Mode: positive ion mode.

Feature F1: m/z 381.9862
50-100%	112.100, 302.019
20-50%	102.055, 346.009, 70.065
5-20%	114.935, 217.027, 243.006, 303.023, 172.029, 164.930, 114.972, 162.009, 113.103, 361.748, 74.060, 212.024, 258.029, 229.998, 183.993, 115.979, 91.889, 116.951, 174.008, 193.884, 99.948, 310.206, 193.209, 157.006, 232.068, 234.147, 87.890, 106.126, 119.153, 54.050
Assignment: Likely iron adduct ion: FeC13H12NO9+. Confidence 0.57. Observed at 0.7 min.

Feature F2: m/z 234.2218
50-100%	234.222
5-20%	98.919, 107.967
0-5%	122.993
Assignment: Tentative composition C16H28N+. Observed at 5.1 min.

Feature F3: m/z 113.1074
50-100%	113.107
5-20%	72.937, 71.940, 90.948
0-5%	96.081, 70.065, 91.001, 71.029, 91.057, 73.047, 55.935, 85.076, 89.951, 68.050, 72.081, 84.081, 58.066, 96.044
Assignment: Ion C6H13N2+, likely [M+H]+ of C6H12N2; structure open. Observed at 0.6 min.

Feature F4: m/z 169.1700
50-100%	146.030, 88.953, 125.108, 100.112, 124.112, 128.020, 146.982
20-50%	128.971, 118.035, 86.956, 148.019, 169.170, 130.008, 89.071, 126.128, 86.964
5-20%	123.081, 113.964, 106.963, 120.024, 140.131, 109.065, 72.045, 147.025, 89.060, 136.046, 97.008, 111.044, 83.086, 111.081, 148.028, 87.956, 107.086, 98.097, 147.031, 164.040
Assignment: Tentative composition C10H21N2+. This spectrum alone may not be enough to confirm it. Some main peaks are unassigned, so the spectrum may be mixed. Observed at 8.9 min.

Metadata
Acquired on: Q Exactive
Study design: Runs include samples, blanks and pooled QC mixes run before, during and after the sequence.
Dataset: Laboratory UC Berkeley Metabolomics
